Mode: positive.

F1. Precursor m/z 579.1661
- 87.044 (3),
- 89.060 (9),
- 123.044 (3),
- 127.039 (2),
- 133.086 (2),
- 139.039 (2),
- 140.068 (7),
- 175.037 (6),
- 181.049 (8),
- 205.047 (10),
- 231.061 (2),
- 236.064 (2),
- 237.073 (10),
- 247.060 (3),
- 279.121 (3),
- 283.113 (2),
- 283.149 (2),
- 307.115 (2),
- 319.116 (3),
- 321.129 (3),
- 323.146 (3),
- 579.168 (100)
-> Ion formula probably C25H32NaO14+. Retention 1.9 min.
Peaks:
- 579.168: C25H32NaO14+ precursor
- 323.146: C15H24NaO6+
- 307.115: C14H20NaO6+
- 283.149: C22H19+
- 283.113: C21H15O+
- 279.121: C13H20NaO5+
- 237.073: C10H14NaO5+
- 236.064: C10H13NaO5+•
- 205.047: C9H10NaO4+
- 181.049: C9H9O4+
- 175.037: C8H8NaO3+
- 139.039: C7H7O3+
- 133.086: C6H13O3+
- 127.039: C6H7O3+
- 123.044: C7H7O2+
- 89.060: C4H9O2+
- 87.044: C4H7O2+

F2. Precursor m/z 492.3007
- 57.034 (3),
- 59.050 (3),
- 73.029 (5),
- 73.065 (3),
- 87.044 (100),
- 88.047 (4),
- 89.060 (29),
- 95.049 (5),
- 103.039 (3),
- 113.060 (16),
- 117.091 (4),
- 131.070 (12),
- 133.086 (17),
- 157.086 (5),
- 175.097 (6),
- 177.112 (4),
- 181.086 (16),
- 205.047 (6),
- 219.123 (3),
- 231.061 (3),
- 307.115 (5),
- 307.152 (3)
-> [M+NH4]+ of C20H42O12; a weak lead is OCCOCCOCCOCCOCCOOCCOCCOCCOCCOCCO or something close to it. Likely class: Organooxygen compounds. Retention 1.9 min.
Peaks:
- 181.086: C10H13O3+
- 175.097: C8H15O4+
- 157.086: C8H13O3+
- 133.086: C6H13O3+
- 131.070: C6H11O3+
- 113.060: C6H9O2+
- 95.049: C6H7O+
- 89.060: C4H9O2+
- 87.044: C4H7O2+
- 73.029: C3H5O2+
Structure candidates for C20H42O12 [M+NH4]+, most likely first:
- 20% OCCOCCOCCOCCOCCOOCCOCCOCCOCCOCCO
- 80% not listed

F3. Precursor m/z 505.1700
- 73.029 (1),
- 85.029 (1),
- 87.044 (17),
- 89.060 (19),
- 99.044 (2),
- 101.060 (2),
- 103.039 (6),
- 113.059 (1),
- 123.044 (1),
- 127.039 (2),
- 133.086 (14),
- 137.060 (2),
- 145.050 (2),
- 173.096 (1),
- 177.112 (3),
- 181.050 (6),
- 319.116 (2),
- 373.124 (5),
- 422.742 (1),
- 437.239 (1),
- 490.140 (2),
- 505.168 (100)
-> Ion formula probably C23H30NaO11+. Another ion of the same compound would help confirm this. Retention 1.9 min.
Peaks:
- 505.168: C23H30NaO11+ precursor
- 373.124: C18H22NaO7+
- 319.116: C15H20NaO6+
- 181.050: C9H9O4+
- 177.112: C8H17O4+
- 173.096: C12H13O+
- 145.050: C6H9O4+
- 137.060: C8H9O2+
- 133.086: C6H13O3+
- 127.039: C6H7O3+
- 123.044: C7H7O2+
- 113.059: C6H9O2+
- 103.039: C4H7O3+
- 101.060: C5H9O2+
- 99.044: C5H7O2+
- 89.060: C4H9O2+
- 87.044: C4H7O2+
- 85.029: C4H5O2+
- 73.029: C3H5O2+

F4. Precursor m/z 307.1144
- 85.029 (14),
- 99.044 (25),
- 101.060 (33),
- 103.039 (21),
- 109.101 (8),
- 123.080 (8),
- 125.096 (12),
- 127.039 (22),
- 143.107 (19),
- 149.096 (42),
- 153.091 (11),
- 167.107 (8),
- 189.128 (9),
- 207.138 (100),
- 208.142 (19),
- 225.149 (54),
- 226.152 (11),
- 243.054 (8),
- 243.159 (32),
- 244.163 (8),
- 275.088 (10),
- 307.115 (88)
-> Likely formula C14H20O6 ([M+Na]+, ion C14H20NaO6+). Another ion of the same compound would help confirm this. Retention 1.9 min.
Peaks:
- 307.115: C14H20NaO6+ precursor
- 275.088: C13H16NaO5+ (loss of CH4O)
- 189.128: C13H17O+
- 167.107: C10H15O2+
- 153.091: C9H13O2+
- 149.096: C10H13O+
- 143.107: C8H15O2+
- 127.039: C6H7O3+
- 125.096: C8H13O+
- 123.080: C8H11O+
- 109.101: C8H13+
- 103.039: C4H7O3+
- 101.060: C5H9O2+
- 99.044: C5H7O2+
- 85.029: C4H5O2+

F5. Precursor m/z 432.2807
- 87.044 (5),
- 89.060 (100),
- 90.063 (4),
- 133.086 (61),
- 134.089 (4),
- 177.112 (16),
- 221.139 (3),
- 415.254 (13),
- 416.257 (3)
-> [M+NH4]+ of C18H38O10, probably Nonaethylene glycol, OCCOCCOCCOCCOCCOCCOCCOCCOCCO. Likely class: Organooxygen compounds. Retention 1.9 min.
Peaks:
- 415.254: C18H39O10+ (loss of NH3)
- 177.112: C8H17O4+ (*CCOCCOCCOCCO)
- 133.086: C6H13O3+ (*CCOCCOCCO)
- 89.060: C4H9O2+ (*CCOCCO)
- 87.044: C4H7O2+
Structure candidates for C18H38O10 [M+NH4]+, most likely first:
- 88% Nonaethylene glycol, OCCOCCOCCOCCOCCOCCOCCOCCOCCO
- 12% not listed

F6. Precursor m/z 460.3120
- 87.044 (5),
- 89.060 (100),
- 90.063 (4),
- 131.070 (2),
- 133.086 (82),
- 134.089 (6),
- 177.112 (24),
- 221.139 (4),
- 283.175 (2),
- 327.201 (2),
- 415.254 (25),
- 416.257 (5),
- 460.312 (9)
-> Tentatively PEG-10EO, CCOCCOCCOCCOCCOCCOCCOCCOCCOCCO (C20H42O10, [M+NH4]+). Likely class: Organooxygen compounds. Retention 1.9 min.
Peaks:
- 460.312: C20H46NO10+ precursor
- 415.254: C18H39O10+ (loss of C2H7N)
- 177.112: C8H17O4+
- 133.086: C6H13O3+
- 89.060: C4H9O2+
- 87.044: C4H7O2+
Structure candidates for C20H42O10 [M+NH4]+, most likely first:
- 55% PEG-10EO, CCOCCOCCOCCOCCOCCOCCOCCOCCOCCO
- 45% not listed

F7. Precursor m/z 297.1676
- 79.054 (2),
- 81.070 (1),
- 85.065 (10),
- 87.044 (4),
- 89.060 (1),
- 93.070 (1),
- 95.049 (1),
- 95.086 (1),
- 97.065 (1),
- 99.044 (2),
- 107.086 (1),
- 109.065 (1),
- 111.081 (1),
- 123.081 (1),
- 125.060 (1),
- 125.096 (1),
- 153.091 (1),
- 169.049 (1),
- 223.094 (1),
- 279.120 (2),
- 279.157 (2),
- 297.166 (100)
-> Ion formula probably C14H26NaO5+. Retention 1.9 min.
Peaks:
- 297.166: C14H26NaO5+ precursor
- 279.157: C14H24NaO4+ (loss of H2O)
- 223.094: C10H16NaO4+ (loss of C4H10O)
- 153.091: C9H13O2+
- 125.096: C8H13O+
- 125.060: C7H9O2+
- 123.081: C8H11O+
- 111.081: C7H11O+
- 109.065: C7H9O+
- 107.086: C8H11+
- 99.044: C5H7O2+
- 97.065: C6H9O+
- 95.086: C7H11+
- 95.049: C6H7O+
- 93.070: C7H9+
- 89.060: C4H9O2+
- 87.044: C4H7O2+
- 85.065: C5H9O+
- 81.070: C6H9+
- 79.054: C6H7+

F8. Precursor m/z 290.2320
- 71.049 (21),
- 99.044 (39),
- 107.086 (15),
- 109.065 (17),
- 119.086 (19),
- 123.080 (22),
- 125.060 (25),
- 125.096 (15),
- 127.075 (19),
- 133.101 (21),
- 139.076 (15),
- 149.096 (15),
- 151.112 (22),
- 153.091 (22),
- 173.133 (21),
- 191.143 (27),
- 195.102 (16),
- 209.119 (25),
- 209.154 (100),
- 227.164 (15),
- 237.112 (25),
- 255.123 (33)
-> Ion formula probably C15H32NO4+. Retention 1.9 min.
Peaks:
- 227.164: C13H23O3+ (loss of C2H9NO)
- 209.154: C13H21O2+ (loss of C2H11NO2)
- 191.143: C13H19O+ (loss of C2H13NO3)
- 173.133: C13H17+
- 153.091: C9H13O2+
- 151.112: C10H15O+
- 149.096: C10H13O+
- 139.076: C8H11O2+
- 133.101: C10H13+
- 127.075: C7H11O2+
- 125.096: C8H13O+
- 125.060: C7H9O2+
- 123.080: C8H11O+
- 119.086: C9H11+
- 109.065: C7H9O+
- 107.086: C8H11+
- 99.044: C5H7O2+
- 71.049: C4H7O+

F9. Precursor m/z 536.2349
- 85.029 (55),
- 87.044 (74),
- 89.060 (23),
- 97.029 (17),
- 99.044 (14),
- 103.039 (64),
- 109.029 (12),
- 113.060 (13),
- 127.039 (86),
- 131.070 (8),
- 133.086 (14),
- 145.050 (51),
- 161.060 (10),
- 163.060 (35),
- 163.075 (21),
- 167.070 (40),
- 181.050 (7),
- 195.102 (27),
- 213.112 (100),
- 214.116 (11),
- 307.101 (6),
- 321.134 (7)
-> Likely formula C23H34O13 ([M+NH4]+, ion C23H38NO13+). Retention 1.9 min.
Peaks:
- 307.101: C12H19O9+
- 213.112: C11H17O4+
- 195.102: C11H15O3+
- 181.050: C9H9O4+
- 167.070: C9H11O3+
- 163.075: C10H11O2+
- 163.060: C6H11O5+
- 161.060: C10H9O2+
- 145.050: C6H9O4+
- 133.086: C6H13O3+
- 131.070: C6H11O3+
- 127.039: C6H7O3+
- 113.060: C6H9O2+
- 109.029: C6H5O2+
- 103.039: C4H7O3+
- 99.044: C5H7O2+
- 97.029: C5H5O2+
- 89.060: C4H9O2+
- 87.044: C4H7O2+
- 85.029: C4H5O2+

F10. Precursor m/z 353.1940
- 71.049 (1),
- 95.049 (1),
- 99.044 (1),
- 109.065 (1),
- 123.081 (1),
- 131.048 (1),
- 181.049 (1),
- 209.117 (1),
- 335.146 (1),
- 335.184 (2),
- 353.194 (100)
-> Ion formula probably C17H30NaO6+. Retention 1.9 min.
Peaks:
- 353.194: C17H30NaO6+ precursor
- 335.184: C17H28NaO5+ (loss of H2O)
- 209.117: C12H17O3+
- 181.049: C9H9O4+
- 131.048: C9H7O+
- 123.081: C8H11O+
- 109.065: C7H9O+
- 99.044: C5H7O2+
- 95.049: C6H7O+
- 71.049: C4H7O+

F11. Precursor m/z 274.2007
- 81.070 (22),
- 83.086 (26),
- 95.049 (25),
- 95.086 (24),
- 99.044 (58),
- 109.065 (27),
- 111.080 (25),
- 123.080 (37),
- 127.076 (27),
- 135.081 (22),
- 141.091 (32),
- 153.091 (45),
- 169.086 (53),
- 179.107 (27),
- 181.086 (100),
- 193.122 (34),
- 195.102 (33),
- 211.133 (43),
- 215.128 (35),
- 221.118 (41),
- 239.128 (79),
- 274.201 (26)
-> Ion formula probably C14H28NO4+. Retention 1.9 min.
Peaks:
- 274.201: C14H28NO4+ precursor
- 215.128: C11H19O4+ (loss of C3H9N)
- 211.133: C12H19O3+ (loss of C2H9NO)
- 193.122: C12H17O2+ (loss of C2H11NO2)
- 179.107: C11H15O2+ (loss of C3H13NO2)
- 141.091: C8H13O2+
- 135.081: C9H11O+
- 127.076: C7H11O2+
- 123.080: C8H11O+
- 111.080: C7H11O+
- 109.065: C7H9O+
- 99.044: C5H7O2+
- 95.086: C7H11+
- 95.049: C6H7O+
- 83.086: C6H11+
- 81.070: C6H9+

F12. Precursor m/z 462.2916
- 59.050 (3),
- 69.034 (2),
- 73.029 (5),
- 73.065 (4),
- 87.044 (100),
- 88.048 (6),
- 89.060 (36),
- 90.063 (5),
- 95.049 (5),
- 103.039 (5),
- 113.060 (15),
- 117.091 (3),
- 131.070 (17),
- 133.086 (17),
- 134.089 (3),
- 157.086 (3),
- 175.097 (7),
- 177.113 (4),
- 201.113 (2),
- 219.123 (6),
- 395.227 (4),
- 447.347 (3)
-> Likely formula C19H40O11 ([M+NH4]+, ion C19H44NO11+). Likely class: Organooxygen compounds. Retention 2.0 min.
Peaks:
- 219.123: C10H19O5+
- 177.113: C8H17O4+
- 175.097: C8H15O4+
- 133.086: C6H13O3+
- 131.070: C6H11O3+
- 113.060: C6H9O2+
- 103.039: C4H7O3+
- 95.049: C6H7O+
- 89.060: C4H9O2+
- 87.044: C4H7O2+
- 73.029: C3H5O2+
Structure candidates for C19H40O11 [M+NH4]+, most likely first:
- 18% COC(O)COCCOCCOCCOCCOCCOCCOCCOCCO
- 5% OCCOCCOCCOCCOCCOCCOCCOCCOCCOCO
- 77% not listed

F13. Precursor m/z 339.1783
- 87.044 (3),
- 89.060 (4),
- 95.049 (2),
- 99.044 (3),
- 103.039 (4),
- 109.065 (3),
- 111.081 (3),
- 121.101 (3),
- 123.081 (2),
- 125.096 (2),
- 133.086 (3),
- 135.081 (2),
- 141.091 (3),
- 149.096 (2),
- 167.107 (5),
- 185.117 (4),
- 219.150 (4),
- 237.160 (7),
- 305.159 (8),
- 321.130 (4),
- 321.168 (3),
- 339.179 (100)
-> Ion formula probably C18H27O6+. A better scan would help confirm this. Retention 2.0 min.
Peaks:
- 339.179: C18H27O6+ precursor
- 321.168: C18H25O5+ (loss of H2O)
- 185.117: C10H17O3+
- 167.107: C10H15O2+
- 149.096: C10H13O+
- 141.091: C8H13O2+
- 135.081: C9H11O+
- 133.086: C6H13O3+
- 125.096: C8H13O+
- 123.081: C8H11O+
- 121.101: C9H13+
- 111.081: C7H11O+
- 109.065: C7H9O+
- 103.039: C4H7O3+
- 99.044: C5H7O2+
- 95.049: C6H7O+
- 89.060: C4H9O2+
- 87.044: C4H7O2+

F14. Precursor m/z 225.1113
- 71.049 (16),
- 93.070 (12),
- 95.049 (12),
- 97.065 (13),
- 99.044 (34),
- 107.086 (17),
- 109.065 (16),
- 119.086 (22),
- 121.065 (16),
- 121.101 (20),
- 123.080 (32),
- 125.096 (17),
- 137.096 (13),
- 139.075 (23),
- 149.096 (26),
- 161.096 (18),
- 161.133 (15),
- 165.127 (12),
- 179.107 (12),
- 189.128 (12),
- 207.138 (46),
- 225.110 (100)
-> Precursor loses CH2O2 to 179.107, CH2O2 + H2O to 161.096, C5H8O4 to 93.070. Fragments with one fitting formula: 121.101 C9H13+, 119.086 C9H11+, 107.086 C8H11+, 93.070 C7H9+. No confident formula. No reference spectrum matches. Retention 2.0 min.

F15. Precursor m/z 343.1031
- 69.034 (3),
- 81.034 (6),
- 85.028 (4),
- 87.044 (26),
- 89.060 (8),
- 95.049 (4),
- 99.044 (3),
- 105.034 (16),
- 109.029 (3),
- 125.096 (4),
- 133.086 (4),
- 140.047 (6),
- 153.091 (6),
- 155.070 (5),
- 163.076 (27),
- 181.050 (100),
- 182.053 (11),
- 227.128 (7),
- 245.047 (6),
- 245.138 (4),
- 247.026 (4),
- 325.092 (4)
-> [M+H-H2O]+ of C15H20O10; a weak lead is COc1cc(C(=O)OCC2OC(O)C(O)C(O)C2O)cc(OC)c1O or something close to it. Likely class: Tannins. Retention 2.0 min.
Peaks:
- 325.092: C15H17O8+ (loss of H2O)
- 227.128: C12H19O4+
- 181.050: C9H9O4+
- 163.076: C10H11O2+
- 155.070: C8H11O3+
- 153.091: C9H13O2+
- 133.086: C6H13O3+
- 105.034: C7H5O+
- 89.060: C4H9O2+
- 87.044: C4H7O2+
- 81.034: C5H5O+
Structure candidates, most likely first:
- 54% COc1cc(C(=O)OCC2OC(O)C(O)C(O)C2O)cc(OC)c1O as [M+H-H2O]+
- 9% Benzoic acid + 1O, 2MeO, O-Hex, COc1cc(C(=O)OC2OC(CO)C(O)C(O)C2O)cc(OC)c1O as [M+H-H2O]+
- 3% COc1cc2cc(OC)c1OC1OC(COC2=O)C(O)C(O)C1O as [M+H]+
- 34% not listed

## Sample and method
Source: Homo sapiens
Mass spectrometer: Q Exactive
Time: day 8
Method: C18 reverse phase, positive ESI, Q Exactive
Extract: ethanol-water (9:1)
Material: feces
Tags: SEED, untargeted metabolomics, fecal
